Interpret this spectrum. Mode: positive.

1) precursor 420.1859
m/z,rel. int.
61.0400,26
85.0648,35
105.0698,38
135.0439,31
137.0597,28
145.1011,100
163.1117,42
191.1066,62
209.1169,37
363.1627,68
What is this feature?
Likely formula C18H26O10 ([M+NH4]+, ion C18H30NO10+). A better scan would help confirm this. RT = 2.5 min

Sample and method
Source: Homo sapiens
Instrument: Q Exactive
Study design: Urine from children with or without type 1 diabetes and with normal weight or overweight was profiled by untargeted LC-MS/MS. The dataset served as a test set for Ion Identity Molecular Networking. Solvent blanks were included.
Material: urine
Method: C18 RP-UHPLC, positive mode, Q Exactive
Clinical group: type 1 diabetes, overweight
Project: IIN - Seed Urine Data
Tags: Urine, Diabetes, Human
Repository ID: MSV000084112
